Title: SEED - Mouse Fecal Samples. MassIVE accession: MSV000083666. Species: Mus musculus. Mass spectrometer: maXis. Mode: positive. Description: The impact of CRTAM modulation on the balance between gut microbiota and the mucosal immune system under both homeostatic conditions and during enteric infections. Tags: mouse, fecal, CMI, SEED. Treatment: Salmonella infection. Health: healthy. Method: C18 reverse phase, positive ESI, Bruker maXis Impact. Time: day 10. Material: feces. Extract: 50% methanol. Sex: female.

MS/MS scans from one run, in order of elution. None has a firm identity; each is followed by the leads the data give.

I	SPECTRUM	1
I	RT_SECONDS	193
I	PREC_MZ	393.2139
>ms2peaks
mz:70.0291 int:3; mz:84.0815 int:3; mz:86.0975 int:11 (C5H12N+); mz:87.0559 int:3; mz:98.0254 int:4; mz:103.0554 int:5 (C8H7+)
mz:107.0497 int:3; mz:110.0722 int:5 (C5H8N3+); mz:120.0813 int:100 (C8H10N+); mz:121.0844 int:10; mz:130.0656 int:39 (C9H8N+); mz:131.0692 int:4
mz:132.1024 int:5 (C6H14NO2+); mz:144.0807 int:3; mz:156.0773 int:7 (C6H10N3O2+); mz:157.0643 int:4; mz:158.0619 int:4; mz:172.0765 int:23 (C11H10NO+)
mz:175.0886 int:48; mz:176.0905 int:4; mz:177.1023 int:3; mz:189.1035 int:9 (C11H13N2O+); mz:200.0706 int:19 (C12H10NO2+); mz:205.0977 int:4
mz:216.1151 int:5; mz:217.0976 int:29 (C12H13N2O2+); mz:218.1040 int:3; mz:228.0661 int:4; mz:234.1245 int:50 (C12H16N3O2+); mz:235.1319 int:4
mz:245.0920 int:4; mz:271.1452 int:13 (C16H19N2O2+); mz:279.1713 int:5 (C15H23N2O3+); mz:289.1550 int:3; mz:313.1561 int:4; mz:359.1613 int:6
END
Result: [M+H]+ of C19H28N4O5; a weak lead is Asn-Phe-Leu, CC(C)CC(NC(=O)C(Cc1ccccc1)NC(=O)C(N)CC(N)=O)C(=O)O or something close to it. Likely class: Polypeptides. Confidence 0.52.
Chance of each structure for C19H28N4O5 [M+H]+: Asn-Phe-Leu, CC(C)CC(NC(=O)C(Cc1ccccc1)NC(=O)C(N)CC(N)=O)C(=O)O, p=0.32; Asn-Phe-Ile, CCC(C)C(NC(=O)C(Cc1ccccc1)NC(=O)C(N)CC(N)=O)C(=O)O, p=0.09; something else, p=0.59

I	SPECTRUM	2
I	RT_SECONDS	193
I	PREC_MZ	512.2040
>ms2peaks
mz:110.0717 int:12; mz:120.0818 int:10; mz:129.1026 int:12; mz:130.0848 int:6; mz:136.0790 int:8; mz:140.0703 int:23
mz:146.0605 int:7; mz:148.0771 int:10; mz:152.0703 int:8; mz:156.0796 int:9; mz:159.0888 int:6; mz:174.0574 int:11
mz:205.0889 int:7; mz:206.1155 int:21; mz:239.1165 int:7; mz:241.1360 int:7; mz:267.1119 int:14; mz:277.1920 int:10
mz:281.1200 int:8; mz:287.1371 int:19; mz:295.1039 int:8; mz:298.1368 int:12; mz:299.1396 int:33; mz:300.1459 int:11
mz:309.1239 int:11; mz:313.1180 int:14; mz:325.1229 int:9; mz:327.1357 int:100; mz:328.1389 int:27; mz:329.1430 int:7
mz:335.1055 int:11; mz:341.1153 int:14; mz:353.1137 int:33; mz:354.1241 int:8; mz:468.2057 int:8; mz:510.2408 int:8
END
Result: Losses from the precursor: C8H13NO5 to 309.1239. Small ions: 120.0818 C8H10N+, 110.0717 C5H8N3+.

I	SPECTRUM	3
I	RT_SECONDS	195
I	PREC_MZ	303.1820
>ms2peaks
mz:69.0703 int:6 (C5H9+); mz:84.0814 int:9; mz:95.0854 int:12 (C7H11+); mz:97.0642 int:9 (C6H9O+); mz:105.0726 int:10; mz:107.0853 int:8 (C8H11+)
mz:109.0656 int:8 (C7H9O+); mz:110.0712 int:40; mz:115.0768 int:20 (C6H11O2+); mz:116.0762 int:9; mz:119.0869 int:49 (C9H11+); mz:120.0852 int:6
mz:121.1023 int:10 (C9H13+); mz:131.0860 int:7 (C10H11+); mz:133.1047 int:6; mz:144.0938 int:7; mz:159.1173 int:100 (C12H15+); mz:160.1210 int:11
mz:161.1341 int:26 (C12H17+); mz:162.1354 int:8; mz:163.1109 int:10; mz:175.1490 int:14 (C13H19+); mz:179.1075 int:8; mz:180.1036 int:23
mz:185.1331 int:7 (C14H17+); mz:203.1446 int:38 (C14H19O+); mz:204.1513 int:6; mz:211.0780 int:16; mz:221.1532 int:6; mz:231.1358 int:7
mz:234.1748 int:7; mz:239.1733 int:9; mz:248.1761 int:7; mz:257.1817 int:12; mz:258.1874 int:6; mz:260.2110 int:9
END
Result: Tentative composition C15H27O6+. A better scan would help confirm this. Confidence 0.72.

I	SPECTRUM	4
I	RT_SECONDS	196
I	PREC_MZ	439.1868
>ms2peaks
mz:70.0658 int:6 (C4H8N+); mz:72.0810 int:6 (C4H10N+); mz:84.0809 int:5 (C5H10N+); mz:86.0978 int:7 (C5H12N+); mz:110.0686 int:6; mz:120.0816 int:9 (C8H10N+)
mz:129.1033 int:9 (C6H13N2O+); mz:130.0851 int:8; mz:147.0437 int:18; mz:156.0768 int:6; mz:185.0998 int:4; mz:201.0555 int:100 (C12H9O3+)
mz:202.0572 int:21; mz:203.0677 int:6 (C7H11N2O5+); mz:204.1039 int:13; mz:206.1175 int:12 (C12H16NO2+); mz:229.0512 int:7 (C13H9O4+); mz:244.0565 int:4
mz:254.1531 int:4; mz:255.0646 int:4; mz:256.0614 int:73 (C14H10NO4+); mz:257.0641 int:9; mz:265.0890 int:13; mz:291.0686 int:14
mz:292.0678 int:7; mz:294.2208 int:4; mz:297.1107 int:8 (C13H17N2O6+); mz:298.1101 int:14 (C17H16NO4+); mz:309.1164 int:4; mz:315.1317 int:5
mz:323.0931 int:79 (C19H15O5+); mz:324.0945 int:19; mz:394.1660 int:10 (C23H24NO5+); mz:422.1604 int:44 (C24H24NO6+); mz:423.1659 int:8; mz:439.1873 int:31 (C24H27N2O6+ (precursor))
END
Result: Ion C24H27N2O6+, likely [M+H]+ of C24H26N2O6; structure open. Confidence 0.84.

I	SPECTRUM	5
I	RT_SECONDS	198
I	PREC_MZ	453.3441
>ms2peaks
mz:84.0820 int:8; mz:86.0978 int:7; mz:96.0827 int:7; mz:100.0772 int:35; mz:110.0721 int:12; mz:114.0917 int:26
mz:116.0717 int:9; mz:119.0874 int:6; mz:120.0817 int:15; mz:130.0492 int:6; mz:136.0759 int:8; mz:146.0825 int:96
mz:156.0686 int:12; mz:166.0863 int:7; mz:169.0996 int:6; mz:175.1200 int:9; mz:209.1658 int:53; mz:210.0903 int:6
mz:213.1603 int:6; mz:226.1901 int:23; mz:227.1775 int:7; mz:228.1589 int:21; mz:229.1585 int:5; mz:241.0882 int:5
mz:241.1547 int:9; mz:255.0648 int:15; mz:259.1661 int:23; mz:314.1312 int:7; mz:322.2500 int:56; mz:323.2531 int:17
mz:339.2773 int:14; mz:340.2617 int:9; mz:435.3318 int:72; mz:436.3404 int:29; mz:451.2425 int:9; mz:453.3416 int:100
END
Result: Small ions: 146.0825 C6H12NO3+, 120.0817 C8H10N+, 116.0717 C5H10NO2+.

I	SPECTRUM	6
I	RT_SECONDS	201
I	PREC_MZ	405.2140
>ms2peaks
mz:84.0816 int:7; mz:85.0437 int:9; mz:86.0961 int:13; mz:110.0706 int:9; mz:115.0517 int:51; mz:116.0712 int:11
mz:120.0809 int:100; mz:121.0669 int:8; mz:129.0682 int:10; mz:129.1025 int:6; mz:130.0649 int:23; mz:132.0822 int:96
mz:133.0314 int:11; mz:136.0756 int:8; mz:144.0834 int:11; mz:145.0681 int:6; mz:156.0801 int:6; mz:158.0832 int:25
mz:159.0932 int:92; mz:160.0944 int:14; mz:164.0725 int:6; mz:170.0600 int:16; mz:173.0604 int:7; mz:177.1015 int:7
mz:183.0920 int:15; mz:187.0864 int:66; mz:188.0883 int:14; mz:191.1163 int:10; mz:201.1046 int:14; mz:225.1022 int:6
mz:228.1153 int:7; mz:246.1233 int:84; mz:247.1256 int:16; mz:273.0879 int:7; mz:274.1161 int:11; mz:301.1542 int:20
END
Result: Small ions: 132.0822 C9H10N+, 120.0809 C8H10N+, 116.0712 C5H10NO2+, 86.0961 C5H12N+, 84.0816 C5H10N+.

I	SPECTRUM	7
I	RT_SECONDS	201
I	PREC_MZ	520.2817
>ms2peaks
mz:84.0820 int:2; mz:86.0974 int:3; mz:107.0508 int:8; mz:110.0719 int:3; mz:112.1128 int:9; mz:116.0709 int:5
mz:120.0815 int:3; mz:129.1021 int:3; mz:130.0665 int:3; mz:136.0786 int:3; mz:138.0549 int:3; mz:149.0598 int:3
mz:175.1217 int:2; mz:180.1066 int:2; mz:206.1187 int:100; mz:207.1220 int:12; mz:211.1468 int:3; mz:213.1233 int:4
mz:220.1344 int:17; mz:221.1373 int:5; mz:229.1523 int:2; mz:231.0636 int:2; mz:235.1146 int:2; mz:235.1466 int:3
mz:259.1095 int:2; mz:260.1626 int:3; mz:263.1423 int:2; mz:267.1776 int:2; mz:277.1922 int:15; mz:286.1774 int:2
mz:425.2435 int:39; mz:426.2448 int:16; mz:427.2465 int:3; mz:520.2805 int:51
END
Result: Small ions: 116.0709 C5H10NO2+, 112.1128 C7H14N+. Formula candidates: C30H38N3O5+ (score 0.28, explains 89%).

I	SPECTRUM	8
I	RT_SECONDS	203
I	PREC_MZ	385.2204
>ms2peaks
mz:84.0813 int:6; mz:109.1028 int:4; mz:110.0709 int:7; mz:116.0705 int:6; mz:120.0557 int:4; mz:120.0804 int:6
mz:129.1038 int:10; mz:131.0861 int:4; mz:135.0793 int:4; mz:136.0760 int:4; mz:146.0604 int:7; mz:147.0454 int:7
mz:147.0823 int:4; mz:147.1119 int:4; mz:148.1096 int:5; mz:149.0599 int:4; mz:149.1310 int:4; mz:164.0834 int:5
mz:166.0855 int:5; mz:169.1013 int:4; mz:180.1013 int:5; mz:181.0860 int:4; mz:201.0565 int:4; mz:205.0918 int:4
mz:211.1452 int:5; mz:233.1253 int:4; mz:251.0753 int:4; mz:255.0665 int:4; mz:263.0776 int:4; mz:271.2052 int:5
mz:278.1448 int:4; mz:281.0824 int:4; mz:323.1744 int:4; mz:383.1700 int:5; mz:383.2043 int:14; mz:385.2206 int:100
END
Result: Small ions: 169.1013 C13H13+, 131.0861 C10H11+, 120.0557 C6H6N3+, 116.0705 C5H10NO2+, 84.0813 C5H10N+.

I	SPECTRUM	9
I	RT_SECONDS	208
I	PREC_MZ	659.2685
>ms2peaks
mz:129.1029 int:3; mz:163.0651 int:3; mz:166.0921 int:3; mz:186.1258 int:3; mz:291.1523 int:3; mz:309.1240 int:3
mz:329.1456 int:12; mz:334.1241 int:3; mz:335.1373 int:21; mz:336.1406 int:5; mz:474.2013 int:24 (C25H29N3NaO5+); mz:475.2076 int:14
mz:476.2077 int:5; mz:615.2796 int:100 (C32H40N4NaO7+); mz:616.2830 int:44; mz:617.2784 int:9; mz:618.2638 int:2; mz:620.2906 int:2
mz:631.2453 int:4; mz:632.2480 int:2; mz:657.3654 int:31
END
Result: Ion C33H40N4NaO9+, likely [M+Na]+ of C33H40N4O9; structure open. Another ion of the same compound would help confirm this. Confidence 0.87.

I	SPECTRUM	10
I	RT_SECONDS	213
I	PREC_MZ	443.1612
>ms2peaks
mz:110.0720 int:9; mz:114.0383 int:8 (C5H8NS+); mz:120.0819 int:8 (C8H10N+); mz:123.0810 int:5 (C8H11O+); mz:124.0735 int:11; mz:132.0508 int:6
mz:136.0760 int:6 (C8H10NO+); mz:142.0869 int:17 (C7H12NO2+); mz:145.0685 int:4 (C7H13OS+); mz:149.0743 int:7 (C5H13N2OS+); mz:156.0779 int:7; mz:159.0592 int:31 (C6H11N2OS+)
mz:159.0950 int:6; mz:166.0885 int:6; mz:167.0333 int:4; mz:169.1336 int:7 (C9H17N2O+); mz:175.0538 int:7 (C6H11N2O2S+); mz:183.1493 int:6 (C10H19N2O+)
mz:184.0983 int:10 (C9H14NO3+); mz:197.1284 int:6 (C10H17N2O2+); mz:211.1438 int:5; mz:223.1381 int:5 (C10H23O3S+); mz:243.1197 int:12; mz:261.1273 int:67
mz:262.1337 int:9; mz:293.1311 int:6; mz:299.1423 int:6; mz:320.1095 int:5 (C13H23NO4PS+); mz:345.1859 int:100 (C16H29N2O4S+); mz:346.1869 int:14
mz:347.1859 int:5; mz:359.1010 int:5; mz:395.0781 int:8; mz:440.2326 int:6; mz:441.2222 int:7; mz:441.3320 int:7
END
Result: Ion C16H32N2O8PS+, likely [M+H]+ of C16H31N2O8PS; structure open. Likely class: Carboxylic acids and derivatives. Confidence 0.86.
Chance of each structure for C16H31N2O8PS [M+H]+: CCCCC(=O)SCCNC(=O)CCNC(=O)C(O)C(C)(C)COP(=O)(O)O (in silico), p=0.13; CC(C)CC(=O)SCCNC(=O)CCNC(=O)C(O)C(C)(C)COP(=O)(O)O (in silico), p=0.06; something else, p=0.81

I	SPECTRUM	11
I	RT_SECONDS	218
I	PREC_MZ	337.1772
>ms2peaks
mz:95.0600 int:5 (C5H7N2+); mz:95.0854 int:3; mz:96.0812 int:3; mz:110.0731 int:3; mz:119.0866 int:3; mz:124.0779 int:9
mz:125.0856 int:2; mz:133.0639 int:2; mz:136.0765 int:46 (C8H10NO+); mz:137.0605 int:3; mz:149.0585 int:4; mz:156.0771 int:3
mz:163.0777 int:2; mz:164.0709 int:100 (C9H10NO2+); mz:165.0748 int:5; mz:182.0816 int:14 (C9H12NO3+); mz:206.1116 int:2; mz:220.1378 int:2
mz:234.0982 int:2; mz:247.0872 int:2; mz:289.2230 int:6; mz:290.2370 int:3; mz:301.2279 int:4; mz:307.2370 int:12
mz:308.2415 int:4; mz:318.1977 int:2; mz:318.2516 int:3; mz:319.2390 int:8
END
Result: Tentative composition C17H25N2O5+. Confidence 0.54.

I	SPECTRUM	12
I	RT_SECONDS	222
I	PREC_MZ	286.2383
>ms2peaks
mz:67.0525 int:4; mz:81.0712 int:5 (C6H9+); mz:84.0813 int:7 (C5H10N+); mz:108.0484 int:4; mz:109.1024 int:4 (C8H13+); mz:110.0722 int:7
mz:119.0843 int:5; mz:131.0860 int:5 (C10H11+); mz:144.0304 int:4; mz:151.1091 int:4; mz:165.0146 int:4; mz:227.0635 int:4
mz:235.0939 int:4; mz:250.2171 int:30 (C16H28NO+); mz:251.2216 int:4; mz:256.0954 int:4; mz:268.2277 int:100 (C16H30NO2+); mz:269.2324 int:14
mz:270.2344 int:5; mz:286.2384 int:46 (C16H32NO3+ (precursor))
END
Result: Tentative composition C16H32NO3+. A better scan would help confirm this. Confidence 0.83.

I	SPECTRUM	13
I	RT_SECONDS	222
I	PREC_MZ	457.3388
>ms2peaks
mz:84.0814 int:11 (C5H10N+); mz:86.0971 int:68 (C5H12N+); mz:87.1016 int:5; mz:110.0712 int:8 (C5H8N3+); mz:114.0686 int:4; mz:114.0902 int:4
mz:116.0685 int:8; mz:120.0809 int:6 (C8H10N+); mz:123.0447 int:5 (C7H7O2+); mz:129.1047 int:6; mz:130.0861 int:4 (C6H12NO2+); mz:149.0611 int:4
mz:156.0772 int:4 (C6H10N3O2+); mz:161.0598 int:6 (C10H9O2+); mz:163.1097 int:4; mz:168.0663 int:11 (C8H10NO3+); mz:172.0799 int:4; mz:175.0845 int:4
mz:177.0548 int:4; mz:185.1661 int:100 (C10H21N2O+); mz:186.1662 int:13; mz:187.1465 int:6; mz:192.1110 int:4; mz:195.1082 int:5
mz:199.1791 int:5; mz:202.0532 int:11; mz:212.1092 int:4; mz:213.1613 int:46 (C11H21N2O2+); mz:214.1639 int:12; mz:229.1557 int:7 (C11H21N2O3+)
mz:237.1362 int:4 (C11H17N4O2+); mz:245.1875 int:38 (C12H25N2O3+); mz:315.1371 int:16; mz:413.1891 int:4; mz:455.2398 int:4; mz:455.2982 int:4
END
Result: Ion C23H45N4O5+, likely [M+H]+ of C23H44N4O5; structure open. Confidence 0.77.

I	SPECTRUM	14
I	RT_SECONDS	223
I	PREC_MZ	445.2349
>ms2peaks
mz:72.0815 int:4; mz:84.0815 int:4; mz:95.0867 int:5 (C7H11+); mz:107.0862 int:4 (C8H11+); mz:109.1027 int:4 (C8H13+); mz:110.0717 int:7
mz:118.0876 int:5 (C5H12NO2+); mz:120.0819 int:7 (C8H10N+); mz:124.0777 int:5; mz:125.0980 int:3; mz:130.0883 int:4; mz:137.0606 int:67 (C8H9O2+)
mz:138.0633 int:7; mz:140.0717 int:6 (C7H10NO2+); mz:147.1178 int:4; mz:157.1068 int:4; mz:166.0851 int:4; mz:179.0717 int:23 (C10H11O3+)
mz:179.1106 int:4; mz:180.1021 int:9 (C10H14NO2+); mz:185.0967 int:4; mz:187.1463 int:5; mz:191.0766 int:4; mz:208.1056 int:4
mz:244.1400 int:4; mz:249.1654 int:4; mz:250.1443 int:100 (C14H20NO3+); mz:251.1481 int:18; mz:252.1507 int:5; mz:253.1573 int:7
mz:255.1171 int:4; mz:267.1710 int:58 (C14H23N2O3+); mz:268.1716 int:10; mz:273.1874 int:4; mz:299.1385 int:4; mz:386.1902 int:4
END
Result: Tentatively JBIR-94, COc1cc(CCC(=O)NCCCCNC(=O)CCc2ccc(O)c(OC)c2)ccc1O (C24H32N2O6, [M+H]+). Likely class: Phenols. Confidence 0.58.
Chance of each structure for C24H32N2O6 [M+H]+: JBIR-94, COc1cc(CCC(=O)NCCCCNC(=O)CCc2ccc(O)c(OC)c2)ccc1O, p=0.58; COc1ccc(CCC(=O)NCCCCNC(=O)CCc2ccc(OC)c(O)c2)cc1O (in silico), p=0.03; something else, p=0.39

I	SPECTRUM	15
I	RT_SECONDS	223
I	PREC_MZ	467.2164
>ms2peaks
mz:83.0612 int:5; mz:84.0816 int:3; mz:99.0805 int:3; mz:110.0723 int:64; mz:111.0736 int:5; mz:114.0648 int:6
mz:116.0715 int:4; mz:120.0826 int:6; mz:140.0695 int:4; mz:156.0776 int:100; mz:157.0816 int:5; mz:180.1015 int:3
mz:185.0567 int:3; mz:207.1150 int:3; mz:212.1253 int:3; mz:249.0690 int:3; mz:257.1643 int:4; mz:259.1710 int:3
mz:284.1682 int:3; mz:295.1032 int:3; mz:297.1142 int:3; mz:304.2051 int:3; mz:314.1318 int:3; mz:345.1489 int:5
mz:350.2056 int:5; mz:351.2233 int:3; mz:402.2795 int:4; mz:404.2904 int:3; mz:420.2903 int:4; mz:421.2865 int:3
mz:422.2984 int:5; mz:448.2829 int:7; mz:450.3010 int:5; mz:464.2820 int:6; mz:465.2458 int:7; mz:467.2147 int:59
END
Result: Ion formula C24H32N2NaO6+; adduct and structure open. Another ion of the same compound would help confirm this.

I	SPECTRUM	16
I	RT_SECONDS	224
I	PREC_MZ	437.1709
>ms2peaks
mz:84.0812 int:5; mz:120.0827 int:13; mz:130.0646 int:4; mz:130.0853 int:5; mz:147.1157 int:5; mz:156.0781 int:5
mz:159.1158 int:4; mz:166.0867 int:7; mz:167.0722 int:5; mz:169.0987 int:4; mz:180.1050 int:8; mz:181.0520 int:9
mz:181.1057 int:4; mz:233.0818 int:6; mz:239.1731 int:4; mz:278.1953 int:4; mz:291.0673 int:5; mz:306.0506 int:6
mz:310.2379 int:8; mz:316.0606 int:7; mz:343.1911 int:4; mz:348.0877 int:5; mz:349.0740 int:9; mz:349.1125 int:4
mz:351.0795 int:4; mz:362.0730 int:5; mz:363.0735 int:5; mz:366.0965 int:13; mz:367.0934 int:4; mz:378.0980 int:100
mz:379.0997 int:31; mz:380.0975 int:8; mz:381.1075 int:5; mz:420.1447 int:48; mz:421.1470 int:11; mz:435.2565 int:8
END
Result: Losses from the precursor: NH3 to 420.1447, C3H9N to 378.0980. Small ions: 84.0812 C5H10N+.
